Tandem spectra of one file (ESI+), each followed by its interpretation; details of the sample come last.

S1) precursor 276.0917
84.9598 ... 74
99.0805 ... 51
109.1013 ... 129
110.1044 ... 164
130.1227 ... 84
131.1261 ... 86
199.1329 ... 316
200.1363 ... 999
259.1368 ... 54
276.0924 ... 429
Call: Low-mass fragments fit 130.1227 C7H16NO+, 109.1013 C8H13+, 99.0805 C6H11O+. Eluted at 8.0 min.

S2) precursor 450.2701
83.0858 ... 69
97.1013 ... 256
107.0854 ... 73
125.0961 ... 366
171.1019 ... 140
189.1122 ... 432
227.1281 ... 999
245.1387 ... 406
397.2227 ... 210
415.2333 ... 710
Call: Ion formula probably C21H40NO9+. Eluted at 8.1 min.
Assigned peaks: 83.0858: C6H11+; 97.1013: C7H13+; 107.0854: C8H11+; 125.0961: C8H13O+; 171.1019: C9H15O3+; 189.1122: C9H17O4+; 227.1281: C12H19O4+; 245.1387: C12H21O5+; 397.2227: C21H33O7+ loss of 2 H2O + NH3; 415.2333: C21H35O8+ loss of H2O + NH3

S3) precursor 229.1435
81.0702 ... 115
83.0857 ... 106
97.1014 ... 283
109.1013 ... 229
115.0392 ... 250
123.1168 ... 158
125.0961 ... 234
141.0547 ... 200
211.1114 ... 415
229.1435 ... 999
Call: Ion formula probably C12H21O4+. Confidence 0.65. Eluted at 9.1 min.
Assigned peaks: 81.0702: C6H9+; 83.0857: C6H11+; 97.1014: C7H13+; 109.1013: C8H13+; 115.0392: C5H7O3+; 123.1168: C9H15+; 125.0961: C8H13O+; 141.0547: C7H9O3+ loss of C5H12O; 229.1435: precursor

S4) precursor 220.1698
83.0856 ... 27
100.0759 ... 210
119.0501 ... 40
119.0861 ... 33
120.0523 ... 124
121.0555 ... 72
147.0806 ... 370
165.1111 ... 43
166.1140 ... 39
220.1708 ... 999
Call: Likely formula C14H21NO ([M+H]+, ion C14H22NO+). This scan alone may not settle the call. Confidence 0.90. Eluted at 9.5 min.
Assigned peaks: 83.0856: C6H11+; 100.0759: C5H10NO+; 119.0501: C8H7O+; 119.0861: C9H11+; 147.0806: C10H11O+ loss of C4H11N; 220.1708: precursor

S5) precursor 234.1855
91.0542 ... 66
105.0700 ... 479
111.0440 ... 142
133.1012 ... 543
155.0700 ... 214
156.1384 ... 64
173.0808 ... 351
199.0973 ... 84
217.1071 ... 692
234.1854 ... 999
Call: Ion formula probably C15H24NO+. Eluted at 9.7 min.

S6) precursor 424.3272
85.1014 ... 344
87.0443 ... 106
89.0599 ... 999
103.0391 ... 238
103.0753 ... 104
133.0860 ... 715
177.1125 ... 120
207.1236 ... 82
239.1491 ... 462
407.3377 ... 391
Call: [M+NH4]+ of C21H42O7; a weak lead is CCCCCCCCCCCOCCOCCOCCOCCOCC(=O)O or something close to it. Class: Carboxylic acids and derivatives. Confidence 0.50. Eluted at 10.7 min.
Possible structures for C21H42O7 [M+NH4]+ (probability): CCCCCCCCCCCOCCOCCOCCOCCOCC(=O)O: 34%; CCCCCCCCCCCOC(=O)COCCOCCOCCOCCO (in silico): 3%; something else: 63%
Assigned peaks: 85.1014: C6H13+; 87.0443: C4H7O2+; 89.0599: C4H9O2+; 103.0391: C4H7O3+; 103.0753: C5H11O2+; 133.0860: C6H13O3+; 177.1125: C8H17O4+; 207.1236: C9H19O5+; 239.1491: C10H23O6+

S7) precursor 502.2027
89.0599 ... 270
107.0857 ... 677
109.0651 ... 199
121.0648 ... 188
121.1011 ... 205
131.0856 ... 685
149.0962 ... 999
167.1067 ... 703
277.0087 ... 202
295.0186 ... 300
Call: Low-mass fragments fit 149.0962 C10H13O+, 131.0856 C10H11+, 121.1011 C9H13+, 121.0648 C8H9O+, 109.0651 C7H9O+, 107.0857 C8H11+, 89.0599 C4H9O2+. Possible markers: 89.0599 (polyethylene glycol unit). Eluted at 11.0 min.

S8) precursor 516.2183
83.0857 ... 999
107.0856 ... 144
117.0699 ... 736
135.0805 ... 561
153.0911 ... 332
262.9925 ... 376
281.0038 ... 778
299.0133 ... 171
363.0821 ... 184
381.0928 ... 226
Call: Low-mass fragments fit 135.0805 C9H11O+, 117.0699 C9H9+, 107.0856 C8H11+, 83.0857 C6H11+. Eluted at 11.4 min.

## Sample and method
Source given for the study: environmental samples
Mass spectrometer: Q Exactive
Sample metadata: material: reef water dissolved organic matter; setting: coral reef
Project: Moorea2021 Diel PearlJam Recharge
Keywords: Coral reefs, DOM
